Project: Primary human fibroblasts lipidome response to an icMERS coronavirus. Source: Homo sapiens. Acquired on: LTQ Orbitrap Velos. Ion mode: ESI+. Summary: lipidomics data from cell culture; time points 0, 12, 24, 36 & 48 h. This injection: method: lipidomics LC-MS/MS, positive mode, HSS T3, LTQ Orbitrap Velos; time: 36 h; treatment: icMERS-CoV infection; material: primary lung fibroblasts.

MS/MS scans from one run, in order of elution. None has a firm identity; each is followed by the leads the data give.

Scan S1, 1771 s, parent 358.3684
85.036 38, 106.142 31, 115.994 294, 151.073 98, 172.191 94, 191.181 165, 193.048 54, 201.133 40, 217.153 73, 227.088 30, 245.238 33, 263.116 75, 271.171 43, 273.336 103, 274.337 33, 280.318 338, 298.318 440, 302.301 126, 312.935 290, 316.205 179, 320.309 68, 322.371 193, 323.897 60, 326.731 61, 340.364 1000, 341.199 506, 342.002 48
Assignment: Tentative composition C22H48NO2+. A better scan would help confirm this. Much of the strong signal is not assigned to this ion.

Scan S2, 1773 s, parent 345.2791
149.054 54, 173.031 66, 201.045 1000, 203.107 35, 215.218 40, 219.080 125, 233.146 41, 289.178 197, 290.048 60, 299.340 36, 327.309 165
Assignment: The ion is C23H37O2+. A better scan would help confirm this. Much of the strong signal is not assigned to this ion.

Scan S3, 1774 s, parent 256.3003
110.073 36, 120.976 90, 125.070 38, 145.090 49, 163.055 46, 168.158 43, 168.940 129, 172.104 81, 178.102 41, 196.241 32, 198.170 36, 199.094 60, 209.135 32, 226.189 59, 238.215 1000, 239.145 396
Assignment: Tentative composition C17H38N+. A better scan would help confirm this. Much of the strong signal is not assigned to this ion.

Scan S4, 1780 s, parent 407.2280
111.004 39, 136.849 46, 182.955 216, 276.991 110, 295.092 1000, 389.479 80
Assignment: The ion is C20H39O4S2+. A better scan would help confirm this. Much of the strong signal is not assigned to this ion.

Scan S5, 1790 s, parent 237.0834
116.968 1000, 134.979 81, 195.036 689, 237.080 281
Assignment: Probably not a sample metabolite as such: calcium adduct ion, CaC8H21O3S+. (p = 0.93)

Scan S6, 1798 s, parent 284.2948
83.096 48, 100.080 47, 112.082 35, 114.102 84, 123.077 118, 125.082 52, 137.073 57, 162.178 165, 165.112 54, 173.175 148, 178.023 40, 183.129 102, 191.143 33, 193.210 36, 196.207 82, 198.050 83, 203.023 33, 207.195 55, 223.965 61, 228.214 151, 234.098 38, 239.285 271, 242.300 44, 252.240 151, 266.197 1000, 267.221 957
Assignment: Tentative composition C18H38NO+. Much of the strong signal is not assigned to this ion.

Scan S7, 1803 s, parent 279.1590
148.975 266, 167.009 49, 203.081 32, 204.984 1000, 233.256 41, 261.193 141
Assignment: The ion is C16H23O4+. A better scan would help confirm this. Much of the strong signal is not assigned to this ion.

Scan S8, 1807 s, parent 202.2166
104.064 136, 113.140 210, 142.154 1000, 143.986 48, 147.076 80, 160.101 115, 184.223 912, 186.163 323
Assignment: Tentative composition C12H28NO+. Much of the strong signal is not assigned to this ion.

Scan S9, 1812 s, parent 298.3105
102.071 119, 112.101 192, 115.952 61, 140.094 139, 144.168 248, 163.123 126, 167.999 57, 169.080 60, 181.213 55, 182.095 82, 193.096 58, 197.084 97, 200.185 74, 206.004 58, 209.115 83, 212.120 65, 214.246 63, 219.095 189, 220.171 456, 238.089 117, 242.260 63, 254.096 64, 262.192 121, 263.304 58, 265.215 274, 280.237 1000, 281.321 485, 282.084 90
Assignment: Tentative composition C19H40NO+.

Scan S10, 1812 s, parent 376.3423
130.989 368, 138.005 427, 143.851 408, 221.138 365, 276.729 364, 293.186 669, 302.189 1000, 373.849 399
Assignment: Tentative composition C21H46NO4+. A better scan would help confirm this.

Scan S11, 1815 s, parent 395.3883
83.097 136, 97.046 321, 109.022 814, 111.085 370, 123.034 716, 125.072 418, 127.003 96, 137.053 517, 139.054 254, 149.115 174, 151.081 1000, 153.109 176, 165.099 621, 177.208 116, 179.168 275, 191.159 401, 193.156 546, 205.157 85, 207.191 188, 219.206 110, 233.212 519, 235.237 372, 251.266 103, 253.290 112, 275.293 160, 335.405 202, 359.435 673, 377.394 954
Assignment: The ion is C26H51O2+. A better scan would help confirm this. Much of the strong signal is not assigned to this ion.

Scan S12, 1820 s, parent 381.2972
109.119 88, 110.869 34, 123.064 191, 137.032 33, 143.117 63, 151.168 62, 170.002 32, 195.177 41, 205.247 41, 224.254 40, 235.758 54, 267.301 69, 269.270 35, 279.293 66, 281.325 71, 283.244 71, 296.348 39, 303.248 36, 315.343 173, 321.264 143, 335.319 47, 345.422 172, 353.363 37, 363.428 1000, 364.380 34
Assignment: Tentative composition C21H42NaO4+. A better scan would help confirm this. Much of the strong signal is not assigned to this ion.

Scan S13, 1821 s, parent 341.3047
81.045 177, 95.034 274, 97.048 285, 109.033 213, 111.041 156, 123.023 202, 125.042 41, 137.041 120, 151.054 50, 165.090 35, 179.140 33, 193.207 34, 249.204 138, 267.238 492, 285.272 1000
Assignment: The ion is C21H41O3+. A better scan would help confirm this. Much of the strong signal is not assigned to this ion.

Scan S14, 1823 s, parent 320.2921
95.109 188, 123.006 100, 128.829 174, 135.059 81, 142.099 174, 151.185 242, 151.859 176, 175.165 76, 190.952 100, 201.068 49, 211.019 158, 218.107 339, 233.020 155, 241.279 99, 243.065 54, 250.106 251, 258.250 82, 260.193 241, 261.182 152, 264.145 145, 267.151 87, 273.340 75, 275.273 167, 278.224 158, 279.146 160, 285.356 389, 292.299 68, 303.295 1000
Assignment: Tentative composition C19H39NNaO+. Another ion of the same compound would help confirm this. Much of the strong signal is not assigned to this ion.

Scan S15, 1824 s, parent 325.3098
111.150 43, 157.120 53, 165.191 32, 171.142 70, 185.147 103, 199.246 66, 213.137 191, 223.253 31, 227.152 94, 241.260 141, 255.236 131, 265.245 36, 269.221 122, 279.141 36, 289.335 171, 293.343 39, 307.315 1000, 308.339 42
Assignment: The ion is C21H41O2+. A better scan would help confirm this. Much of the strong signal is not assigned to this ion.

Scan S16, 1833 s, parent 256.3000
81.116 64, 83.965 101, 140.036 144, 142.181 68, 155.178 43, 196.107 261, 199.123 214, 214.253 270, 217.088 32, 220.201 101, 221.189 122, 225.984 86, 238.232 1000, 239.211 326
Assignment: Tentative composition C17H38N+. Much of the strong signal is not assigned to this ion.

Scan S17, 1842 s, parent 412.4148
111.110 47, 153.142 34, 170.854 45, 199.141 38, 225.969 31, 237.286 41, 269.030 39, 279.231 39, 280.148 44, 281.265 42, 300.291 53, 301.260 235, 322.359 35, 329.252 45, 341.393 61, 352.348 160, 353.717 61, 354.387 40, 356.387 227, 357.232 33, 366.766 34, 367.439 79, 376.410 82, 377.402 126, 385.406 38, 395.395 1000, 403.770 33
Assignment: Tentative composition C26H54NO2+. Much of the strong signal is not assigned to this ion.

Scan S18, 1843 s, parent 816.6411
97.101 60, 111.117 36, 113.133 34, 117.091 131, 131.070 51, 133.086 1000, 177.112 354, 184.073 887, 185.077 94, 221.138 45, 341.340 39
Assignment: Fragments with one fitting formula: 133.086 C6H13O3+, 131.070 C6H11O3+, 117.091 C6H13O2+, 97.101 C7H13+.

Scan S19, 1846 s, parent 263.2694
104.992 54, 132.138 1000 "C7H18NO+"
Assignment: Tentative composition C14H35N2O2+. (p = 0.74)
